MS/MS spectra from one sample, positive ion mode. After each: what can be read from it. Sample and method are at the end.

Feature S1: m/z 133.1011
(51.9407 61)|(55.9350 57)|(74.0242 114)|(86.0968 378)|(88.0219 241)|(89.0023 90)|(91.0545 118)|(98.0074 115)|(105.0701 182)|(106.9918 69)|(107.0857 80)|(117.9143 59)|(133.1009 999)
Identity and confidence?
Losses from the precursor: C2H4 to 105.0701, C3H6 to 91.0545. Small ions: 107.0857 C8H11+, 105.0701 C8H9+, 91.0545 C7H7+. Often a marker: 91.0545 (benzyl or tropylium); isomers are possible. No formula scored well. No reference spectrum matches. Observed at 2.9 min.

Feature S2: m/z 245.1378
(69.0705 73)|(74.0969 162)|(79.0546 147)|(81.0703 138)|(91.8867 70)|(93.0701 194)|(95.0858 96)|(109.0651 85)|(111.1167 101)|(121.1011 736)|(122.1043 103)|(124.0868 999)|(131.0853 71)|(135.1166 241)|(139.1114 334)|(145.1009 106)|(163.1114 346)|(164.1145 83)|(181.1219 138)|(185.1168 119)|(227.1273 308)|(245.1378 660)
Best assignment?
C12H21O5+; most likely C12H20O5 as [M+H]+. No structure assigned. Observed at 3.1 min.
Ranked candidates for C12H20O5 [M+H]+: Pandangolide 1a, CC1CCCCCC(O)C(=O)C(O)CC(=O)O1, p=9% | 6-[5-(carboxymethyl)oxolan-2-yl]hexanoic acid, O=C(O)CCCCCC1CCC(CC(=O)O)O1, p=5% | O=C(O)CCCCCCCC1OC(=O)CC1O, p=3% | not listed, p=83%
Annotated peaks: 245.1378 C12H21O5+ (precursor) | 227.1273 C12H19O4+ loss of H2O | 185.1168 C10H17O3+ loss of C2H4O2 | 181.1219 C11H17O2+ loss of CH2O2 + H2O | 163.1114 C11H15O+ loss of CH6O4 | 145.1009 C11H13+ | 139.1114 C9H15O+ | 135.1166 C10H15+ | 131.0853 C10H11+ | 121.1011 C9H13+ | 111.1167 C8H15+ | 109.0651 C7H9O+ | 95.0858 C7H11+ | 93.0701 C7H9+ | 81.0703 C6H9+ | 79.0546 C6H7+ | 69.0705 C5H9+

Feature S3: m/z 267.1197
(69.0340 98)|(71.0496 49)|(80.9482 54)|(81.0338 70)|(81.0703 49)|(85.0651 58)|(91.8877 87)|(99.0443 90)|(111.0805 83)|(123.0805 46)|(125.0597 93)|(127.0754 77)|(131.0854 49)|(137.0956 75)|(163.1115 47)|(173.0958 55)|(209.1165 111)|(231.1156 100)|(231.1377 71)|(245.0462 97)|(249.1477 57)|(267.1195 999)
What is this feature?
C12H20NaO5+; most likely C12H20O5 as [M+Na]+. No structure assigned. This scan alone may not settle the call. Observed at 3.1 min.
Annotated peaks: 267.1195 C12H20NaO5+ (precursor) | 209.1165 C12H17O3+ loss of H3NaO2 | 173.0958 C12H13O+ loss of H7NaO4 | 163.1115 C11H15O+ | 137.0956 C9H13O+ | 131.0854 C10H11+ | 127.0754 C7H11O2+ | 125.0597 C7H9O2+ | 123.0805 C8H11O+ | 111.0805 C7H11O+ | 99.0443 C5H7O2+ | 85.0651 C5H9O+ | 81.0703 C6H9+ | 81.0338 C5H5O+ | 71.0496 C4H7O+ | 69.0340 C4H5O+

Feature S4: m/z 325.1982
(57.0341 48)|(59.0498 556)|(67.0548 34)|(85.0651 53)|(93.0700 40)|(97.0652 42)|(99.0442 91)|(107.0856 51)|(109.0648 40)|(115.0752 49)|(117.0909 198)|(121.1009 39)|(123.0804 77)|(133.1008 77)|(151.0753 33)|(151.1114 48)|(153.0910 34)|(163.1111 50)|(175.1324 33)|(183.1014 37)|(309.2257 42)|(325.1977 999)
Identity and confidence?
C16H30NaO5+; most likely C16H30O5 as [M+Na]+. No structure assigned. This ion alone may not settle the call. Observed at 3.1 min.
Annotated peaks: 325.1977 C16H30NaO5+ (precursor) | 183.1014 C10H15O3+ | 175.1324 C9H19O3+ | 163.1111 C11H15O+ | 153.0910 C9H13O2+ | 151.1114 C10H15O+ | 151.0753 C9H11O2+ | 133.1008 C10H13+ | 123.0804 C8H11O+ | 121.1009 C9H13+ | 117.0909 C6H13O2+ | 115.0752 C6H11O2+ | 109.0648 C7H9O+ | 107.0856 C8H11+ | 99.0442 C5H7O2+ | 97.0652 C6H9O+ | 93.0700 C7H9+ | 85.0651 C5H9O+ | 67.0548 C5H7+ | 59.0498 C3H7O+ | 57.0341 C3H5O+

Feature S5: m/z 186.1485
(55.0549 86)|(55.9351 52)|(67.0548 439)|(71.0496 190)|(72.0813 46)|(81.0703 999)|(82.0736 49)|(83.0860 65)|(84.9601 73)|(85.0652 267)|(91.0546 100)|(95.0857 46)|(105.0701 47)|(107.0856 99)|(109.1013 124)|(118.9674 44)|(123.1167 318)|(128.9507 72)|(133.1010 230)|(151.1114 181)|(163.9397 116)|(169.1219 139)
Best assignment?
C10H20NO2+; most likely C10H16O2 as [M+NH4]+. No structure assigned. Observed at 3.0 min.
Annotated peaks: 169.1219 C10H17O2+ loss of NH3 | 151.1114 C10H15O+ loss of H2O + NH3 | 133.1010 C10H13+ loss of 2 H2O + NH3 | 123.1167 C9H15+ loss of CH5NO2 | 109.1013 C8H13+ loss of C2H7NO2 | 107.0856 C8H11+ loss of C2H9NO2 | 105.0701 C8H9+ loss of C2H11NO2 | 95.0857 C7H11+ loss of C3H9NO2 | 91.0546 C7H7+ loss of C3H13NO2 | 85.0652 C5H9O+ | 83.0860 C6H11+ | 81.0703 C6H9+ | 71.0496 C4H7O+ | 67.0548 C5H7+ | 55.0549 C4H7+

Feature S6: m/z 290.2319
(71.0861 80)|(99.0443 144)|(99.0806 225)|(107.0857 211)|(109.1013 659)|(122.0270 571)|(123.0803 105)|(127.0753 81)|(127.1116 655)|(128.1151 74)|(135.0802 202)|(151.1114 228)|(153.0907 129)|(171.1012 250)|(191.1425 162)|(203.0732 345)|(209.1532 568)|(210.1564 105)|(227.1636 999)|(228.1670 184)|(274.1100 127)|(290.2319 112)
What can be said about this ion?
C15H32NO4+; most likely C15H28O4 as [M+NH4]+. No structure assigned. Observed at 2.8 min.
Annotated peaks: 290.2319 C15H32NO4+ (precursor) | 227.1636 C13H23O3+ loss of C2H9NO | 209.1532 C13H21O2+ loss of C2H11NO2 | 191.1425 C13H19O+ loss of C2H13NO3 | 153.0907 C9H13O2+ | 151.1114 C10H15O+ | 135.0802 C9H11O+ | 127.1116 C8H15O+ | 127.0753 C7H11O2+ | 123.0803 C8H11O+ | 109.1013 C8H13+ | 107.0857 C8H11+ | 99.0806 C6H11O+ | 99.0443 C5H7O2+ | 71.0861 C5H11+

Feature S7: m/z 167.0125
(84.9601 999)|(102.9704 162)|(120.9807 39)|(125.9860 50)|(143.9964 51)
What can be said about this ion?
Reads as inorganic or metal-containing ion. Observed at 3.1 min.

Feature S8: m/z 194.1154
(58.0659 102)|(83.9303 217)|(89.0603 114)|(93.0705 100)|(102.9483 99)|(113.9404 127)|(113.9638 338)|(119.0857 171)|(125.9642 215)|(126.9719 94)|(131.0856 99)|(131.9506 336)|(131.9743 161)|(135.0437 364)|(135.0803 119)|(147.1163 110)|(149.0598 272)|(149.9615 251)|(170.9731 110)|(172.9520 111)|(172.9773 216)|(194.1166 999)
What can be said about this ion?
Reads as inorganic or metal-containing ion. This scan alone may not settle the call. Observed at 2.9 min.

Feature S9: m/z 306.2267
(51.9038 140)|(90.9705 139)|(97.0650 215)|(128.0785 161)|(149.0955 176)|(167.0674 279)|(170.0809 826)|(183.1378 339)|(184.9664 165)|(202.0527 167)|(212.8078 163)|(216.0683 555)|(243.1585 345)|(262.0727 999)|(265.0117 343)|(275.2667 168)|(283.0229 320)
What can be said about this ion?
Ion formula probably C15H32NO5+. This scan alone may not settle the call. Much of the strong signal is not assigned to this ion. Observed at 3.0 min.

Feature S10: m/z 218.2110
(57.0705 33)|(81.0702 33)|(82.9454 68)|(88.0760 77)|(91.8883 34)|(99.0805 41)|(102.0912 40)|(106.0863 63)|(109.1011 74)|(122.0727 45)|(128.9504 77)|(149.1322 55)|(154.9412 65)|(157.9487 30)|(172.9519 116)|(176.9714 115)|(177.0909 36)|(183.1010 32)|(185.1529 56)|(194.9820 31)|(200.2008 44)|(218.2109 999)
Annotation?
Ion formula probably C12H28NO2+. Observed at 3.1 min.

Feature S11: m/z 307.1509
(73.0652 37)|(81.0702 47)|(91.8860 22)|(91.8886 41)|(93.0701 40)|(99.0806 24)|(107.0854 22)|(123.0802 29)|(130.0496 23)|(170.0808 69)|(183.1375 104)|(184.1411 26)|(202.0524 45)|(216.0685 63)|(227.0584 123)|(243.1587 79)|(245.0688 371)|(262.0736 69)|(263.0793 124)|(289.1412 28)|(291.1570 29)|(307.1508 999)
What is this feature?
Ion formula probably C15H24NaO5+. This scan alone may not settle the call. Observed at 3.0 min.

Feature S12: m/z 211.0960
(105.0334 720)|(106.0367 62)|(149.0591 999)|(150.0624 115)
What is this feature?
[M+H]+ of C11H14O4, probably 2-(2-Hydroxyethoxy)ethyl benzoate, O=C(OCCOCCO)c1ccccc1. Likely class: Benzene and substituted derivatives. Observed at 3.2 min.
Ranked candidates for C11H14O4 [M+H]+: 2-(2-Hydroxyethoxy)ethyl benzoate, O=C(OCCOCCO)c1ccccc1, p=76% | not listed, p=24%
Annotated peaks: 149.0591 C9H9O2+ (*CCOC(=O)c1ccccc1) | 105.0334 C7H5O+ benzoyl

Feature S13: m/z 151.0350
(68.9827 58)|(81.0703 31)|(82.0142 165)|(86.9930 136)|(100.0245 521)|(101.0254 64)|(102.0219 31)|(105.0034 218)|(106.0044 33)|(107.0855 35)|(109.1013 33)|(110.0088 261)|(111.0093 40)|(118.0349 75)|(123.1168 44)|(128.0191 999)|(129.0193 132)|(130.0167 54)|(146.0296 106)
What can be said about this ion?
Likely magnesium adduct ion: MgC5H7N2O2+. Observed at 3.1 min.

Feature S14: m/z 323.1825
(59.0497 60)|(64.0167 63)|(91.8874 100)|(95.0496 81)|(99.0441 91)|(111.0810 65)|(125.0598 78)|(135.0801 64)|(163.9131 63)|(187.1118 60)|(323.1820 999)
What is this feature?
Ion formula probably C16H28NaO5+. This ion alone may not settle the call. Observed at 3.1 min.
Annotated peaks: 323.1820 C16H28NaO5+ (precursor) | 187.1118 C13H15O+ | 135.0801 C9H11O+ | 125.0598 C7H9O2+ | 111.0810 C7H11O+ | 99.0441 C5H7O2+ | 95.0496 C6H7O+ | 59.0497 C3H7O+

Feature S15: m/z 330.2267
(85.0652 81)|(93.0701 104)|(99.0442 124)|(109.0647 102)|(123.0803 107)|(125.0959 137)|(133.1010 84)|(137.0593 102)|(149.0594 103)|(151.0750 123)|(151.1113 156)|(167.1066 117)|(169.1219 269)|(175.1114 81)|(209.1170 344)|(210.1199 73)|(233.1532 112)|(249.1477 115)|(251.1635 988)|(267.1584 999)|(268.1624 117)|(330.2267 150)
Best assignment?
C17H32NO5+; most likely C17H28O5 as [M+NH4]+. No structure assigned. Observed at 3.0 min.
Ranked candidates for C17H28O5 [M+NH4]+: Arteether, CCOC1OC2OC3(C)CCC4C(C)CCC(C1C)C24OO3, p=22% | not listed, p=78%
Annotated peaks: 330.2267 C17H32NO5+ (precursor) | 267.1584 C15H23O4+ loss of C2H9NO | 251.1635 C15H23O3+ loss of C2H9NO2 | 249.1477 C15H21O3+ loss of C2H11NO2 | 233.1532 C15H21O2+ loss of C2H11NO3 | 175.1114 C12H15O+ | 169.1219 C10H17O2+ | 167.1066 C10H15O2+ | 151.1113 C10H15O+ | 151.0750 C9H11O2+ | 149.0594 C9H9O2+ | 137.0593 C8H9O2+ | 133.1010 C10H13+ | 125.0959 C8H13O+ | 123.0803 C8H11O+ | 109.0647 C7H9O+ | 99.0442 C5H7O2+ | 93.0701 C7H9+ | 85.0652 C5H9O+

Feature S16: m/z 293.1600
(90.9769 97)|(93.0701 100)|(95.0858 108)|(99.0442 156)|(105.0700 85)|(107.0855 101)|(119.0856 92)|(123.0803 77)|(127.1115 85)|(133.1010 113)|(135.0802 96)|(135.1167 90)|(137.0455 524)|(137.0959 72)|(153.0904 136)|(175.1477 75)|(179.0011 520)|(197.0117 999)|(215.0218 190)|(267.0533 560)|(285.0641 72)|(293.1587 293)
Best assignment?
Ion formula probably C14H21N4O3+. The call may need more than this one scan. Much of the strong signal is not assigned to this ion. Observed at 3.2 min.

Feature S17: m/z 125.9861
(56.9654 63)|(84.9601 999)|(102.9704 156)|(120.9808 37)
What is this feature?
Likely calcium adduct ion: CaC3H4NO2+. Observed at 3.1 min.

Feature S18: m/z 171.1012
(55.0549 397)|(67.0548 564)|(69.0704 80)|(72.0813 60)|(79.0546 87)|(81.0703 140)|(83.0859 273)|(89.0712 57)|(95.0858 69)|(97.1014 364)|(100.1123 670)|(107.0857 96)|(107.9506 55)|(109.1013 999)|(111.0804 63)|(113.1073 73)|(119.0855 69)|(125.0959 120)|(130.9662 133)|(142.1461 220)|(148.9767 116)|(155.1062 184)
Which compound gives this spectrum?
C9H15O3+; most likely C9H14O3 as [M+H]+. No structure assigned. Observed at 3.0 min.
Annotated peaks: 125.0959 C8H13O+ loss of CH2O2 | 111.0804 C7H11O+ loss of C2H4O2 | 109.1013 C8H13+ loss of CH2O3 | 107.0857 C8H11+ loss of CH2O2 + H2O | 97.1014 C7H13+ loss of C2H2O3 | 95.0858 C7H11+ loss of C2H4O3 | 83.0859 C6H11+ loss of C3H4O3 | 81.0703 C6H9+ loss of C3H6O3 | 79.0546 C6H7+ loss of C3H8O3 | 69.0704 C5H9+ | 67.0548 C5H7+ | 55.0549 C4H7+

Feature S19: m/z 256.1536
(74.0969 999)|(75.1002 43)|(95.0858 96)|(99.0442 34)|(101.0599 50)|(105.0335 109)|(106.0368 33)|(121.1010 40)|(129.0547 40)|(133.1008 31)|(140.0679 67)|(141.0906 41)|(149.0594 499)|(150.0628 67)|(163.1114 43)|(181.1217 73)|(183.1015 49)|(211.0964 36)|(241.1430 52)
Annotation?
Ion formula probably C13H22NO4+. Likely class: Benzene and substituted derivatives. Observed at 3.2 min.
Annotated peaks: 183.1015 C10H15O3+ loss of C3H7NO | 181.1217 C11H17O2+ loss of C2H5NO2 | 163.1114 C11H15O+ loss of C2H7NO3 | 141.0906 C8H13O2+ | 129.0547 C6H9O3+ | 105.0335 C7H5O+ | 101.0599 C5H9O2+ | 95.0858 C7H11+

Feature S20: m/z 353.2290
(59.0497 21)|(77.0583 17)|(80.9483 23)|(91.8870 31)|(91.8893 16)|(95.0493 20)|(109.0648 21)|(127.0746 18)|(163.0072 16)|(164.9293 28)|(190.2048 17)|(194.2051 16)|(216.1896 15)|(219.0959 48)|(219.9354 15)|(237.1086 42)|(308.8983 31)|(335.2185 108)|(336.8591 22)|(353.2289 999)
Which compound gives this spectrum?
Ion formula probably C18H34NaO5+. This scan alone may not settle the call. Observed at 3.1 min.

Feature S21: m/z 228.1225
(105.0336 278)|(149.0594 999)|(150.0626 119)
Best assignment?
[M+NH4]+ of C11H14O4, probably 2-(2-Hydroxyethoxy)ethyl benzoate, O=C(OCCOCCO)c1ccccc1. Likely class: Benzene and substituted derivatives. Observed at 3.2 min.
Ranked candidates for C11H14O4 [M+NH4]+: 2-(2-Hydroxyethoxy)ethyl benzoate, O=C(OCCOCCO)c1ccccc1, p=82% | not listed, p=18%
Annotated peaks: 149.0594 C9H9O2+ (*CCOC(=O)c1ccccc1) | 105.0336 C7H5O+ benzoyl

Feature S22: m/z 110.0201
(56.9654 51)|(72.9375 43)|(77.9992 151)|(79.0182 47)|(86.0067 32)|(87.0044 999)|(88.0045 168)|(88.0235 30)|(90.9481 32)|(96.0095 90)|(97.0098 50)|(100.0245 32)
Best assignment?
Likely magnesium adduct ion: MgC2H4N3O+. This scan alone may not settle the call. Observed at 3.1 min.

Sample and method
Organism or sample type: Homo sapiens
Acquired on: Q Exactive
Study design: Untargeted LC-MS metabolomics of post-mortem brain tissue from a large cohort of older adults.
Material: brain tissue
Dataset: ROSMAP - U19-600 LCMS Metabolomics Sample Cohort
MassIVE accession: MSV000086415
